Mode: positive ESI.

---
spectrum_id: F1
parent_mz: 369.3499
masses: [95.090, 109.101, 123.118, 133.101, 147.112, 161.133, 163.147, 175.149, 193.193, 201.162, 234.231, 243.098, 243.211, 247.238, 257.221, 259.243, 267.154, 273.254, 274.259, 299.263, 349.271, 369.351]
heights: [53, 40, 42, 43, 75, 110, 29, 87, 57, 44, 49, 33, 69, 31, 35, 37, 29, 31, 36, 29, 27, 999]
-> Tentatively Cholesterol, CC(C)CCCC(C)C1CCC2C3CC=C4CC(O)CCC4(C)C3CCC12C or a related isomer (C27H46O, [M+H-H2O]+). RT 576 s.

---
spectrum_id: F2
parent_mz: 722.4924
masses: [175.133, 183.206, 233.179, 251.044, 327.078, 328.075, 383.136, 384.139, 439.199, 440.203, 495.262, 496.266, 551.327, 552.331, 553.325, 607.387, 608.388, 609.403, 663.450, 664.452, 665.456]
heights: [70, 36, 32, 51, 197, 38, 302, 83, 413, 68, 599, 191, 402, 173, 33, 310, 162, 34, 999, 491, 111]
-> Best ion formula, uncertain: C44H69NO5P+. Estimated probability 0.58. RT 553 s.
Annotated peaks: 439.199 = C26H32O4P+; 495.262 = C30H40O4P+; 551.327 = C34H48O4P+; 607.387 = C38H56O4P+; 608.388 = C37H55NO4P+; 663.450 = C42H64O4P+ loss of C2H5NO

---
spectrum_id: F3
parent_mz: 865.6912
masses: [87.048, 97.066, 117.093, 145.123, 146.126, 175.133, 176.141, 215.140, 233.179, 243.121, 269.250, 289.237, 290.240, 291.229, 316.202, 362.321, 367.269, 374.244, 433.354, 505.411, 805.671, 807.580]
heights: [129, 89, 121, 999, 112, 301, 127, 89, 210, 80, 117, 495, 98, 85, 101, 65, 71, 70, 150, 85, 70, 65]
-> Best ion formula, uncertain: C48H97O12+. A better scan would help confirm this. Estimated probability 0.80. RT 560 s.
Annotated peaks: 145.123 = C8H17O2+; 175.133 = C9H19O3+; 243.121 = C12H19O5+; 289.237 = C16H33O4+; 291.229 = C19H31O2+; 367.269 = C18H39O7+; 433.354 = C24H49O6+; 505.411 = C28H57O7+; 805.671 = C46H93O10+ loss of C2H4O2

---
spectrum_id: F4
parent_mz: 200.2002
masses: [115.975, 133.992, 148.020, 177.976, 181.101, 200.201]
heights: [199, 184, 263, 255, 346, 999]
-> Best ion formula, uncertain: C12H26NO+. RT 581 s.

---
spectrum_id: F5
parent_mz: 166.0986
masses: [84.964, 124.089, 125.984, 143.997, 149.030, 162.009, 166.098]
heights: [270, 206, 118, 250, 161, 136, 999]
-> Best ion formula, uncertain: C8H12N3O+. A better scan would help confirm this. RT 571 s.

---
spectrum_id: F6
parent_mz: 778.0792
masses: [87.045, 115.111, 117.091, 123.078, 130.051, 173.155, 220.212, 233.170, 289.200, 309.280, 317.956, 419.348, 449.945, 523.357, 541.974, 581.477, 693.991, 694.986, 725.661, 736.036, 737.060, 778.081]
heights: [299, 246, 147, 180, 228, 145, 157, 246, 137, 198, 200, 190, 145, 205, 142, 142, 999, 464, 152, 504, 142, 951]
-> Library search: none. No formula scored well. Losses from the precursor: C3H6 to 736.036. Low-mass fragments fit 87.045 C4H7O2+. RT 582 s.

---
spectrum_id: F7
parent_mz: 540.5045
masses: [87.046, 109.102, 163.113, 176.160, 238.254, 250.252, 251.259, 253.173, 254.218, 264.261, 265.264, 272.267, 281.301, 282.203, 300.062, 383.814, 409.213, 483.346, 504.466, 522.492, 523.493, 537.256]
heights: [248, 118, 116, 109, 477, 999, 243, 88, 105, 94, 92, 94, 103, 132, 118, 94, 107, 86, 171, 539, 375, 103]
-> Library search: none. No formula scored well. Losses from the precursor: H2O to 522.492. Low-mass fragments fit 109.102 C8H13+. RT 559 s.

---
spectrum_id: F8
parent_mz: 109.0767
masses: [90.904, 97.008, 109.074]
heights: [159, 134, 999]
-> Best ion formula, uncertain: C6H9N2+. A better scan would help confirm this. RT 581 s.

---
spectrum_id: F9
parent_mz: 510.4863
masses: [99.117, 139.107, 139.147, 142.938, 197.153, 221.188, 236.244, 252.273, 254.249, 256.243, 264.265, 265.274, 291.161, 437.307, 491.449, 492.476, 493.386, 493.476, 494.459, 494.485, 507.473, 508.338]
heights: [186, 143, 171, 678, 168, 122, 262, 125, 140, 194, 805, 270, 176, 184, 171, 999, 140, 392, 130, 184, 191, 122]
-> C32H64NO3+; most likely C32H63NO3 as [M+H]+. No structure assigned. Much of the strong signal is not assigned to this ion. RT 562 s.

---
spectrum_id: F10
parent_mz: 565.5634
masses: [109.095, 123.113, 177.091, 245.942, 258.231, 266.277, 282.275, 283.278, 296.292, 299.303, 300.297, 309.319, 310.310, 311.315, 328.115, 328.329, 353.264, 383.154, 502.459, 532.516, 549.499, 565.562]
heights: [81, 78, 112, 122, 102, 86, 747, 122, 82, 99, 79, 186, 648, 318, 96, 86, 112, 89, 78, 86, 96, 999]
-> Ion formula C36H73N2O2+; adduct and structure open. A better scan would help confirm this. RT 586 s.

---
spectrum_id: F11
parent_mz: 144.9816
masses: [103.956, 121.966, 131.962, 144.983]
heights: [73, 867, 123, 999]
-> Likely inorganic or metal-containing ion. Estimated probability 0.80. RT 595 s.

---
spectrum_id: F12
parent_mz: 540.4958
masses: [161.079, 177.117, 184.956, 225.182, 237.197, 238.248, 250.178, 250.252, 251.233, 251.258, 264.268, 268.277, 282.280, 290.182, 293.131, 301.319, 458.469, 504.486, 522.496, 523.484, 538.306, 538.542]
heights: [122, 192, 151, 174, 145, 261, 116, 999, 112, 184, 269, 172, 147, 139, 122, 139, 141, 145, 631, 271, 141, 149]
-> Best ion formula, uncertain: C33H66NO4+. Much of the strong signal is not assigned to this ion. RT 558 s.

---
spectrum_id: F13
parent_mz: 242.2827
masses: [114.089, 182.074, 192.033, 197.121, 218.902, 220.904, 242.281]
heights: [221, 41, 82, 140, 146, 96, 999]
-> Best ion formula, uncertain: C16H36N+. RT 591 s.

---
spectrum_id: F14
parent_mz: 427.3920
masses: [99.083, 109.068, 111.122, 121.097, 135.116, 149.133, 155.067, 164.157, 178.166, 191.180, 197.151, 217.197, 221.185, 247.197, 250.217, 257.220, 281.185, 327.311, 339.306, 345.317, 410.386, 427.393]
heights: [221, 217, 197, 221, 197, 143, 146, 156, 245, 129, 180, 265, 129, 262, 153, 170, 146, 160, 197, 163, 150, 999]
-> Best ion formula, uncertain: C30H51O+. Much of the strong signal is not assigned to this ion. RT 556 s.

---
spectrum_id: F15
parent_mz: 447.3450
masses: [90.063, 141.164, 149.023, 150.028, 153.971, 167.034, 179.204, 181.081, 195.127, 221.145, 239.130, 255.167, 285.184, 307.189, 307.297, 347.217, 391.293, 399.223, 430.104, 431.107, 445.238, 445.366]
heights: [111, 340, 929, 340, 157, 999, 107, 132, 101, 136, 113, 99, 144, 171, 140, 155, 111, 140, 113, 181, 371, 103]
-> Tentatively Didecyl phthalate, CCCCCCCCCCOC(=O)c1ccccc1C(=O)OCCCCCCCCCC or a related isomer (C28H46O4, [M+H]+). Likely class: Benzene and substituted derivatives. Estimated probability 0.55. RT 556 s.
Possible structures for C28H46O4 [M+H]+ (probability): Didecyl phthalate, CCCCCCCCCCOC(=O)c1ccccc1C(=O)OCCCCCCCCCC 8%; bis(2-propylheptyl) benzene-1,2-dicarboxylate, CCCCCC(CCC)COC(=O)c1ccccc1C(=O)OCC(CCC)CCCCC 5%; none of these 87%
Annotated peaks: 141.164 = C10H21+; 149.023 = C8H5O3+; 167.034 = C8H7O4+; 307.189 = C18H27O4+; 307.297 = C21H39O+

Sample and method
Organism: Homo sapiens
MS platform: maXis
Preparation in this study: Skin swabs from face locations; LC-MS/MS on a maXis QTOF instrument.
Sample metadata: material: facial skin swab; time: day 14, 4 hours after use; treatment: Colgate facial cleanser
Project: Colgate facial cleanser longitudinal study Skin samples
Tags: Facial cleanser, skin, temporal
